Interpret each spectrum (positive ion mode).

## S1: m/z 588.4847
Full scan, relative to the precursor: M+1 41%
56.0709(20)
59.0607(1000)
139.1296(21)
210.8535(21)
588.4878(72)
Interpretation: Tentative composition C34H62N5O3+. Another ion of the same compound would help confirm this. Retention time: 1.0 min. CE 35.
Peaks: m/z 59.0607 C2H7N2+; m/z 588.4878 C34H62N5O3+ (precursor)

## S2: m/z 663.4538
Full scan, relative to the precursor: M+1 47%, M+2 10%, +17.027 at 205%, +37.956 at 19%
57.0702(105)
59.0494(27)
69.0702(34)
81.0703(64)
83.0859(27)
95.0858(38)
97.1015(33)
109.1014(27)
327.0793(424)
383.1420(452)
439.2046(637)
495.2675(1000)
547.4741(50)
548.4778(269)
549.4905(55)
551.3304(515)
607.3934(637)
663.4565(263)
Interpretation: [M+H]+ of C42H63O4P, probably Tris(2,4-di-tert-butylphenyl)phosphate, CC(C)(C)c1ccc(OP(=O)(Oc2ccc(C(C)(C)C)cc2C(C)(C)C)Oc2ccc(C(C)(C)C)cc2C(C)(C)C)c(C(C)(C)C)c1. Retention time: 1.0 min. CE 35.
Peaks: m/z 57.0702 C4H9+ (piece *C(C)(C)C); m/z 81.0703 C6H9+; m/z 327.0793 C18H16O4P+; m/z 383.1420 C22H24O4P+; m/z 439.2046 C26H32O4P+; m/z 495.2675 C30H40O4P+; m/z 551.3304 C34H48O4P+; m/z 607.3934 C38H56O4P+; m/z 663.4565 C42H64O4P+ (precursor)
Structure candidates for C42H63O4P [M+H]+, most likely first: Tris(2,4-di-tert-butylphenyl)phosphate, CC(C)(C)c1ccc(OP(=O)(Oc2ccc(C(C)(C)C)cc2C(C)(C)C)Oc2ccc(C(C)(C)C)cc2C(C)(C)C)c(C(C)(C)C)c1 (0.73); tris(3,5-ditert-butylphenyl) phosphate, CC(C)(C)c1cc(OP(=O)(Oc2cc(C(C)(C)C)cc(C(C)(C)C)c2)Oc2cc(C(C)(C)C)cc(C(C)(C)C)c2)cc(C(C)(C)C)c1 (0.04); not listed (0.23)

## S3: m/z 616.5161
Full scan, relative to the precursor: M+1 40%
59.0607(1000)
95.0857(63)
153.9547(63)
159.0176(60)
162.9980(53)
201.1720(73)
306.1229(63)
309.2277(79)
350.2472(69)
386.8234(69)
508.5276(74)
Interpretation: Tentative composition C36H66N5O3+. Another ion of the same compound would help confirm this. Retention time: 1.0 min. CE 35.
Peaks: m/z 59.0607 C2H7N2+; m/z 95.0857 C7H11+; m/z 201.1720 C9H21N4O+

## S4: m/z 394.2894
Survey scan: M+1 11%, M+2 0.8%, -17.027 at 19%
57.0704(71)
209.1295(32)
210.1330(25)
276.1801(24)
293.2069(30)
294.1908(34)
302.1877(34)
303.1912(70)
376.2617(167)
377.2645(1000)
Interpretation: Tentative composition C21H37N4O3+. What was isolated is the M+1 isotope of that ion. Retention time: 1.1 min. CE 35.

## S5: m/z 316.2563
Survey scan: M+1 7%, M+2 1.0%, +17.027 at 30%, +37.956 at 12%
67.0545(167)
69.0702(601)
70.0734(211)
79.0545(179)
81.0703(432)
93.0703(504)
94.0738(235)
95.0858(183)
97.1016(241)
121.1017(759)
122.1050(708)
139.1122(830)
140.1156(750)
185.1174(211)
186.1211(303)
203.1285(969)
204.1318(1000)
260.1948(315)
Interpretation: The ion is C18H35O4+. Class: Fatty Acyls. What was isolated is the M+1 isotope of that ion. Retention time: 1.1 min. CE 35.

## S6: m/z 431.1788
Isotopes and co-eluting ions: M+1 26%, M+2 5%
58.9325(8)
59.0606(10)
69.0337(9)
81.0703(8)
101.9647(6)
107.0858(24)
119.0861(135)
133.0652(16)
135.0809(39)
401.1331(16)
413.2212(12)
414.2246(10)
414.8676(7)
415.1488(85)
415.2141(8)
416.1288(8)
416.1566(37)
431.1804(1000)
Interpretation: Tentatively CC(C)(C)c1ccc2oc(-c3ccc(-c4nc5cc(C(C)(C)C)ccc5o4)s3)nc2c1 (C26H26N2O2S, [M+H]+). Class: Benzoxazoles. A better scan would help confirm this. Retention time: 1.1 min. CE 35.
Peaks: m/z 59.0606 C2H7N2+; m/z 69.0337 C4H5O+; m/z 81.0703 C6H9+; m/z 101.9647 C2NO2S+; m/z 107.0858 C8H11+; m/z 119.0861 C9H11+; m/z 133.0652 C9H9O+; m/z 135.0809 C9H11O+; m/z 401.1331 C24H21N2O2S+; m/z 415.1488 C25H23N2O2S+; m/z 416.1566 C25H24N2O2S+•; m/z 431.1804 C26H27N2O2S+ (precursor)
Structure candidates for C26H26N2O2S [M+H]+, most likely first: CC(C)(C)c1ccc2oc(-c3ccc(-c4nc5cc(C(C)(C)C)ccc5o4)s3)nc2c1 (0.54); CC1(C)CCN2CCC(C)(C)c3c2c1cc1cc(-c2nc4ccccc4s2)c(=O)oc31 (0.04); not listed (0.42)

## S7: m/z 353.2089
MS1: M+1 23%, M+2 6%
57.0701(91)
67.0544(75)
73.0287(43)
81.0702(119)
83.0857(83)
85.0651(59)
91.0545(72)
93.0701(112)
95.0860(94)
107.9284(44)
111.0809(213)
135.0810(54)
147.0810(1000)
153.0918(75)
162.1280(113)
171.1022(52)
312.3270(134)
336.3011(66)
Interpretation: [M+K]+ of C18H34O4, probably Dibutyl sebacate, CCCCOC(=O)CCCCCCCCC(=O)OCCCC. Class: Fatty Acyls. Another ion of the same compound would help confirm this. Retention time: 1.1 min. CE 35.
Peaks: m/z 57.0701 C4H9+ (piece *CCCC); m/z 67.0544 C5H7+; m/z 73.0287 C3H5O2+; m/z 81.0702 C6H9+; m/z 83.0857 C6H11+; m/z 85.0651 C5H9O+; m/z 91.0545 C7H7+; m/z 93.0701 C7H9+; m/z 95.0860 C7H11+; m/z 111.0809 C7H11O+; m/z 135.0810 C9H11O+; m/z 147.0810 C10H11O+; m/z 153.0918 C9H13O2+; m/z 171.1022 C9H15O3+

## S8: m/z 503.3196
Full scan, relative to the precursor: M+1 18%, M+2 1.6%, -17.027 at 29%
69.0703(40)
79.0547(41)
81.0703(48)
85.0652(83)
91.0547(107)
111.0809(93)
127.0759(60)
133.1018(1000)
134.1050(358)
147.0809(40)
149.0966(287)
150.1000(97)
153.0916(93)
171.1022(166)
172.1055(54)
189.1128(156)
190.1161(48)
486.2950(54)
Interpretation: [M+NH4]+ of C29H40O6, probably CCCc1ccc(C2OC(C(O)CO)C3OC(c4ccc(CCC)cc4)OC(CCC)C3O2)cc1. What was isolated is the M+1 isotope of that ion. Retention time: 1.1 min. CE 35.

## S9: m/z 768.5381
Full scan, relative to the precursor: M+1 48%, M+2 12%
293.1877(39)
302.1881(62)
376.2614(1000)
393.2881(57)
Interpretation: Tentatively CC(C)(C)C(=O)Nc1cc(NC(=O)C(C)(C)C)cc(NC(=O)C(C)(C)C)c1 (C21H33N3O3, [2M+NH4]+). Class: Benzene and substituted derivatives. Another ion of the same compound would help confirm this. Retention time: 1.1 min. CE 35.
Peaks: m/z 302.1881 C17H24N3O2+; m/z 376.2614 C21H34N3O3+; m/z 393.2881 C21H37N4O3+

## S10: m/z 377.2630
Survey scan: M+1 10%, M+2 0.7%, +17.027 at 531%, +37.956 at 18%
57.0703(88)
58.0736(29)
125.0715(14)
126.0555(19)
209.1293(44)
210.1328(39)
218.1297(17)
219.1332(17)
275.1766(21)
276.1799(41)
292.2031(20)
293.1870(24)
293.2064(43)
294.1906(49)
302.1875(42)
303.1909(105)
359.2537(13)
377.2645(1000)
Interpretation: The ion is C21H34N3O3+. What was isolated is the M+1 isotope of that ion. Retention time: 1.1 min. CE 35.

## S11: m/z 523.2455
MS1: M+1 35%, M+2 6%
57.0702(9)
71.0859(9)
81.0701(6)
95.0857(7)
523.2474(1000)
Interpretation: Tentatively CCCc1ccc(C2OC(C(O)CO)C3OC(c4ccc(CCC)cc4)OC(CCC)C3O2)cc1 (C29H40O6, [M+K]+). Another ion of the same compound would help confirm this. Retention time: 1.1 min. CE 35.
Peaks: m/z 57.0702 C4H9+; m/z 71.0859 C5H11+; m/z 81.0701 C6H9+; m/z 95.0857 C7H11+; m/z 523.2474 C29H40KO6+ (precursor)

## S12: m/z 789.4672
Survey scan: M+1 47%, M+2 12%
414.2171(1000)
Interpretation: Tentative composition C42H66KN6O6+. Another ion of the same compound would help confirm this. Retention time: 1.1 min. CE 35.
Peaks: m/z 414.2171 C21H33KN3O3+

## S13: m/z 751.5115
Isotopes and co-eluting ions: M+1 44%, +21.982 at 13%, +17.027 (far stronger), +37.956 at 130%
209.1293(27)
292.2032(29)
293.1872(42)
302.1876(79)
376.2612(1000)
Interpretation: Tentative composition C42H67N6O6+. Retention time: 1.1 min. CE 35.
Peaks: m/z 293.1872 C16H25N2O3+; m/z 302.1876 C17H24N3O2+; m/z 376.2612 C21H34N3O3+

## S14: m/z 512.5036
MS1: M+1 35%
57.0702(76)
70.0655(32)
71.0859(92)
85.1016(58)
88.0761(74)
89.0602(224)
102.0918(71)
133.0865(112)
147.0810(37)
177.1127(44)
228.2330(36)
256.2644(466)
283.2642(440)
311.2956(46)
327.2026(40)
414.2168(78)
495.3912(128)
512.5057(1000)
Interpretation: Tentative composition C32H66NO3+. A better scan would help confirm this. Retention time: 1.1 min. CE 35.
Peaks: m/z 57.0702 C4H9+; m/z 71.0859 C5H11+; m/z 85.1016 C6H13+; m/z 228.2330 C14H30NO+; m/z 256.2644 C16H34NO+; m/z 283.2642 C18H35O2+; m/z 311.2956 C20H39O2+; m/z 512.5057 C32H66NO3+ (precursor)

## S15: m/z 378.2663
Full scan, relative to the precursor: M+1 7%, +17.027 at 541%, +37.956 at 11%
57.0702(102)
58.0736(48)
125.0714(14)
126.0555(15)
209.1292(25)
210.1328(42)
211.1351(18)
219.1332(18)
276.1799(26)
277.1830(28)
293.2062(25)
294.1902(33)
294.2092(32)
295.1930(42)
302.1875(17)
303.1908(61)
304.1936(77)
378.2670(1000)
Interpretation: Tentative composition C21H34N3O3+. What was isolated is the M+2 isotope of that ion. Retention time: 1.1 min. CE 35.

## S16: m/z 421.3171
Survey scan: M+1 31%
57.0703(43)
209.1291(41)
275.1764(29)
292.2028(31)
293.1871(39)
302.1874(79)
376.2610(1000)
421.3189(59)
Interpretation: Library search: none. Candidate ion formulas, none certain: C23H41N4O3+ 0.71. The first would be C23H40N4O3 as [M+H]+. Under C23H41N4O3+: fragment formulas: 376.2610 C21H34N3O3+, 209.1291 C11H17N2O2+, 57.0703 C4H9+. Precursor loses C2H7N to 376.2610. Retention time: 1.1 min. CE 35.

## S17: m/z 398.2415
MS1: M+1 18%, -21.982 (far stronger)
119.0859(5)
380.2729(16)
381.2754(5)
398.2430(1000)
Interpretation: The ion is C21H33N3NaO3+. Another ion of the same compound would help confirm this. Retention time: 1.1 min. CE 35.

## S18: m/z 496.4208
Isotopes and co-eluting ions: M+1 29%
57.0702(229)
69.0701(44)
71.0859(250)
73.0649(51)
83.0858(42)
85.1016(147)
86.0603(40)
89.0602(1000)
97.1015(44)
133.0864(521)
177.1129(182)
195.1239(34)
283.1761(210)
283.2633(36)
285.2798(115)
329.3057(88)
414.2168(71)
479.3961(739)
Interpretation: [M+NH4]+ of C26H54O7; a weak lead is 3,6,9,12,15,18-Hexaoxadotriacontan-1-ol, CCCCCCCCCCCCCCOCCOCCOCCOCCOCCOCCO or something close to it. Class: Organooxygen compounds. Retention time: 1.1 min. CE 35.
Peaks: m/z 57.0702 C4H9+; m/z 69.0701 C5H9+; m/z 71.0859 C5H11+; m/z 73.0649 C4H9O+; m/z 83.0858 C6H11+; m/z 85.1016 C6H13+; m/z 97.1015 C7H13+; m/z 283.1761 C12H27O7+; m/z 479.3961 C26H55O7+
Structure candidates for C26H54O7 [M+NH4]+, most likely first: 3,6,9,12,15,18-Hexaoxadotriacontan-1-ol, CCCCCCCCCCCCCCOCCOCCOCCOCCOCCOCCO (0.57); not listed (0.43)

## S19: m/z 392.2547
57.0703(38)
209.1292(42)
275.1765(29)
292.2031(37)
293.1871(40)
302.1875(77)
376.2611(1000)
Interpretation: Tentative composition C21H34N3O4+. The spectrum may be mixed. Retention time: 1.1 min. CE 35.

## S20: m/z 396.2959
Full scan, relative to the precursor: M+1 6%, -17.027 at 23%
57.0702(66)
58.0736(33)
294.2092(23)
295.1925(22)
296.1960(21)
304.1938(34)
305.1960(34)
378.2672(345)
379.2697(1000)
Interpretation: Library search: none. No formula scored well. Precursor loses NH3 to 379.2697. Small ions: 57.0702 C4H9+. Retention time: 1.1 min. CE 35.

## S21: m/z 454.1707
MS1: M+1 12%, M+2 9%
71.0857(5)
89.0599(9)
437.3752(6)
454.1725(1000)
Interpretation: Tentative composition C24H30KO6+. What was isolated is the M+1 isotope of that ion. Retention time: 1.1 min. CE 35.

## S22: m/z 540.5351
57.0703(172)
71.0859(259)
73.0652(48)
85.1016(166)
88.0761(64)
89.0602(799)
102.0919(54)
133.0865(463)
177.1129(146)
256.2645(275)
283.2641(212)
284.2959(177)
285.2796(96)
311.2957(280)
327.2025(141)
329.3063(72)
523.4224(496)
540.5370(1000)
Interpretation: Tentative composition C34H70NO3+. The spectrum may be mixed. Retention time: 1.1 min. CE 35.
Peaks: m/z 57.0703 C4H9+; m/z 71.0859 C5H11+; m/z 73.0652 C4H9O+; m/z 85.1016 C6H13+; m/z 88.0761 C4H10NO+; m/z 102.0919 C5H12NO+; m/z 256.2645 C16H34NO+; m/z 283.2641 C18H35O2+; m/z 284.2959 C18H38NO+; m/z 285.2796 C18H37O2+; m/z 311.2957 C20H39O2+; m/z 329.3063 C20H41O3+; m/z 540.5370 C34H70NO3+ (precursor)

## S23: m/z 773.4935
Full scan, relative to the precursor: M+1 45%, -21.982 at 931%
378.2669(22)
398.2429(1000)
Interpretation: Tentatively CC(C)(C)C(=O)Nc1cc(NC(=O)C(C)(C)C)cc(NC(=O)C(C)(C)C)c1 (C21H33N3O3, [2M+Na]+). Class: Benzene and substituted derivatives. Another ion of the same compound would help confirm this. Retention time: 1.1 min. CE 35.
Peaks: m/z 398.2429 C21H33N3NaO3+

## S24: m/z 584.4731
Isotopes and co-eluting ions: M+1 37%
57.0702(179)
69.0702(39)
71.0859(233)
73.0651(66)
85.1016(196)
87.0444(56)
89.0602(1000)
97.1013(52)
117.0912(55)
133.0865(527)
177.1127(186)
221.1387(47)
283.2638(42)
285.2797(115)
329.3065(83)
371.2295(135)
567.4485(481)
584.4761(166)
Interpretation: [M+NH4]+ of C30H62O9; a weak lead is CCCCCCCCCCCCCCOCCOCCOCCOCCOCCOCCOCCOCCO or something close to it. Class: Organooxygen compounds. Retention time: 1.1 min. CE 35.
Peaks: m/z 57.0702 C4H9+; m/z 71.0859 C5H11+; m/z 73.0651 C4H9O+; m/z 85.1016 C6H13+; m/z 87.0444 C4H7O2+; m/z 89.0602 C4H9O2+; m/z 97.1013 C7H13+; m/z 117.0912 C6H13O2+; m/z 133.0865 C6H13O3+; m/z 177.1127 C8H17O4+; m/z 221.1387 C10H21O5+; m/z 283.2638 C18H35O2+; m/z 285.2797 C18H37O2+; m/z 371.2295 C16H35O9+; m/z 567.4485 C30H63O9+; m/z 584.4761 C30H66NO9+ (precursor)
Structure candidates for C30H62O9 [M+NH4]+, most likely first: CCCCCCCCCCCCCCOCCOCCOCCOCCOCCOCCOCCOCCO (0.69); not listed (0.31)

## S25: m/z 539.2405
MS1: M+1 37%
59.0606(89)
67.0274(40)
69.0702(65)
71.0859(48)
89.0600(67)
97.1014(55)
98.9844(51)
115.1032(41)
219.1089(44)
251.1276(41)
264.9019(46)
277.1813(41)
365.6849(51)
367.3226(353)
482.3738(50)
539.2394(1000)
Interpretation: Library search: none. No formula scored well. Small ions: 97.1014 C7H13+, 89.0600 C4H9O2+, 71.0859 C5H11+, 69.0702 C5H9+, 59.0606 C2H7N2+. Retention time: 1.2 min. CE 35.

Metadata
Organism or sample type: Vibrio cholerae
Mass spectrometer: Thermo Fusion Orbitrap
Sample metadata: material: bacterial cells; strain: N16961 background; method: hilic pos; genotype: wild type; sample source: Bacterial origin
Data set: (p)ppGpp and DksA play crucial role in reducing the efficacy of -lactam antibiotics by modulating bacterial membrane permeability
